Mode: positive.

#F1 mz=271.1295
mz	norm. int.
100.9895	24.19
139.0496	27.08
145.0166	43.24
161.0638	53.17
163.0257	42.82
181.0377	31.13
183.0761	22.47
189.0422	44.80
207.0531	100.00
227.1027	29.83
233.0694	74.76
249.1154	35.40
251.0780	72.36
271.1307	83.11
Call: Probably not a sample metabolite as such: calcium adduct ion, CaC9H24N2O3Na+. Confidence 0.55. tR 179 s.

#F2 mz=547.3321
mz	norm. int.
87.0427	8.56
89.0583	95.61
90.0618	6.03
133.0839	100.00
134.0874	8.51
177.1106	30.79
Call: Likely dodecaethylene glycol, OCCOCCOCCOCCOCCOCCOCCOCCOCCOCCOCCOCCO (C24H50O13, [M+H]+). Likely class: Organooxygen compounds. Confidence 0.83. tR 183 s.
Peaks:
87.0427 = C4H7O2+
89.0583 = C4H9O2+
133.0839 = C6H13O3+
177.1106 = C8H17O4+
Ranked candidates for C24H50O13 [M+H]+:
dodecaethylene glycol, OCCOCCOCCOCCOCCOCCOCCOCCOCCOCCOCCOCCO (83%)
not listed (17%)

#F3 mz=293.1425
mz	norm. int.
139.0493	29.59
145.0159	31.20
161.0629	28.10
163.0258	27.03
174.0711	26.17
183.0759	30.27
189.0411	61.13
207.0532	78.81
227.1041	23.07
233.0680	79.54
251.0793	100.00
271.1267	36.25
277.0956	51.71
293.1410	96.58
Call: Probably not a sample metabolite as such: calcium adduct ion, CaC15H25O3+. Confidence 0.55. tR 183 s.

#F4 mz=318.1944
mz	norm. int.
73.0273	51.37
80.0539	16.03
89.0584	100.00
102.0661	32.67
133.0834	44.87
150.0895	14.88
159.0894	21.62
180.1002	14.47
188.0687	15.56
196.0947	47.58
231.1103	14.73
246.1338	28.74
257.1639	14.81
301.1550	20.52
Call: Low-mass fragments fit 89.0584 C4H9O2+, 73.0273 C3H5O2+. Often a marker: 89.0584 (polyethylene glycol unit); isomers are possible. No confident formula. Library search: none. tR 190 s.

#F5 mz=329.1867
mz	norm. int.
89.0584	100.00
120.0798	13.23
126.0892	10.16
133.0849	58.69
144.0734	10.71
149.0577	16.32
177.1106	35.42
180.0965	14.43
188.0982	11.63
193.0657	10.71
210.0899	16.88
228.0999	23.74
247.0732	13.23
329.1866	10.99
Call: Low-mass fragments fit 144.0734 C5H10N3O2+, 89.0584 C4H9O2+. Often a marker: 89.0584 (polyethylene glycol unit); isomers are possible. No confident formula. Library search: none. tR 192 s.

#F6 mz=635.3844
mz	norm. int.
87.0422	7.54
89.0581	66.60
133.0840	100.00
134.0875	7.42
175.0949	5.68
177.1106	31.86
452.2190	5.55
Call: [M+H]+ of C28H58O15; best candidate, uncertain: HO-PEG14-OH, OCCOCCOCCOCCOCCOCCOCCOCCOCCOCCOCCOCCOCCOCCO. Likely class: Organooxygen compounds. Confidence 0.65. tR 192 s.
Peaks:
87.0422 = C4H7O2+
89.0581 = C4H9O2+
133.0840 = C6H13O3+
175.0949 = C8H15O4+
177.1106 = C8H17O4+
Ranked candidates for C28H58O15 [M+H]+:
HO-PEG14-OH, OCCOCCOCCOCCOCCOCCOCCOCCOCCOCCOCCOCCOCCOCCO (65%)
not listed (35%)

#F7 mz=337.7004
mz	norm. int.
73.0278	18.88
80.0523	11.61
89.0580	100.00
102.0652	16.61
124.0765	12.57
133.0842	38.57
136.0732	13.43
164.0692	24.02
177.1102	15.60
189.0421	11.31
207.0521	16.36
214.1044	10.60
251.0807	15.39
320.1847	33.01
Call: Low-mass fragments fit 89.0580 C4H9O2+, 73.0278 C3H5O2+. Often a marker: 89.0580 (polyethylene glycol unit); isomers are possible. No confident formula. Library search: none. tR 192 s.

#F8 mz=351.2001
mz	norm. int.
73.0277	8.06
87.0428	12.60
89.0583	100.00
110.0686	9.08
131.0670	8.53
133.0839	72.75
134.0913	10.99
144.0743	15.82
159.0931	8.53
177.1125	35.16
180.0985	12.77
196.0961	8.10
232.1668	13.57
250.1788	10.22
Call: Low-mass fragments fit 89.0583 C4H9O2+, 87.0428 C4H7O2+, 73.0277 C3H5O2+. Often a marker: 89.0583 (polyethylene glycol unit); isomers are possible. No confident formula. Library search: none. tR 195 s.

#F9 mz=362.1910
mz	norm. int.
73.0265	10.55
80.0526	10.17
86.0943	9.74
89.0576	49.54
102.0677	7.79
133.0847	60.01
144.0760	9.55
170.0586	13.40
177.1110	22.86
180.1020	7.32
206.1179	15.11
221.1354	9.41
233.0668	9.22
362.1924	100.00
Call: Low-mass fragments fit 89.0576 C4H9O2+, 86.0943 C5H12N+, 73.0265 C3H5O2+. Often a marker: 89.0576 (polyethylene glycol unit), 86.0943 (leucine or isoleucine immonium); isomers are possible. Ranked ion formulas (unconfirmed): C15H28N3O7+ (score 0.10, explains 86%). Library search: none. tR 195 s.

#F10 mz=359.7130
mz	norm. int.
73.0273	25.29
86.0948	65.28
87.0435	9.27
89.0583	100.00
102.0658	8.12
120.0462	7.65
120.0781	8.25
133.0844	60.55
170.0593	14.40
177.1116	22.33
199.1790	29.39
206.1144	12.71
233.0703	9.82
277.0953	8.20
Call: Low-mass fragments fit 89.0583 C4H9O2+, 87.0435 C4H7O2+, 86.0948 C5H12N+, 73.0273 C3H5O2+. Often a marker: 89.0583 (polyethylene glycol unit), 86.0948 (leucine or isoleucine immonium); isomers are possible. No confident formula. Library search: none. tR 195 s.

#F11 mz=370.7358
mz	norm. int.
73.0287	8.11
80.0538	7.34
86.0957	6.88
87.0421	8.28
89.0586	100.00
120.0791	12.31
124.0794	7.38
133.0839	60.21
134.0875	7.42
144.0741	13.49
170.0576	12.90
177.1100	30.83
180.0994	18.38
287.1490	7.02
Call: Low-mass fragments fit 89.0586 C4H9O2+, 87.0421 C4H7O2+, 86.0957 C5H12N+, 73.0287 C3H5O2+. Often a marker: 89.0586 (polyethylene glycol unit); isomers are possible. No confident formula. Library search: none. tR 196 s.

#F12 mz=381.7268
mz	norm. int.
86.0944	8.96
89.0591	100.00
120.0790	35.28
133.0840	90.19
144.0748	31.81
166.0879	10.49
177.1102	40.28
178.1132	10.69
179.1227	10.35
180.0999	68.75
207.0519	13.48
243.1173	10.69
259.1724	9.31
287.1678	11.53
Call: Low-mass fragments fit 89.0591 C4H9O2+, 86.0944 C5H12N+. Often a marker: 89.0591 (polyethylene glycol unit); isomers are possible. No confident formula. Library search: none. tR 197 s.

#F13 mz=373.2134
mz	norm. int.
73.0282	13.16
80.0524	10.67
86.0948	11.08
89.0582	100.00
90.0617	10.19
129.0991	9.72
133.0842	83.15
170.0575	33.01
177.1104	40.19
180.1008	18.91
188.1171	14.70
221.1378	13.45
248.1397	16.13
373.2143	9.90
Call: Low-mass fragments fit 89.0582 C4H9O2+, 86.0948 C5H12N+, 73.0282 C3H5O2+. Often a marker: 89.0582 (polyethylene glycol unit); isomers are possible. Ranked ion formulas (unconfirmed): C18H33N2O4S+ (score 0.14, explains 85%). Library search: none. tR 197 s.

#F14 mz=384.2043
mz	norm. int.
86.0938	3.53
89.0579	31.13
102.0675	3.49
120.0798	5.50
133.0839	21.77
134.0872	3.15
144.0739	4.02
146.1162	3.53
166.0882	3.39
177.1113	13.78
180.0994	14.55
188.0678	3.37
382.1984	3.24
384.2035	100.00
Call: Low-mass fragments fit 89.0579 C4H9O2+, 86.0938 C5H12N+. Often a marker: 89.0579 (polyethylene glycol unit); isomers are possible. No confident formula. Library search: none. tR 198 s.

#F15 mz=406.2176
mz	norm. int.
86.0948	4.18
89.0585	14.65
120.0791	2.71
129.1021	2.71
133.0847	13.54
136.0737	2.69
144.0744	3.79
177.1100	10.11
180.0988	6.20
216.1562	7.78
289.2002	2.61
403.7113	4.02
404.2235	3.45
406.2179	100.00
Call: Best ion formula, uncertain: C22H32NO6+. The call may need more than this one scan. Confidence 0.68. tR 199 s.
Peaks:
180.0988 = C10H14NO2+
216.1562 = C11H22NO3+
406.2179 = precursor

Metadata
Organism or sample type: Homo sapiens
Acquired on: maXis
Method: positive polarity, maXis Q-TOF
Material: homogenized human fecal material
Study: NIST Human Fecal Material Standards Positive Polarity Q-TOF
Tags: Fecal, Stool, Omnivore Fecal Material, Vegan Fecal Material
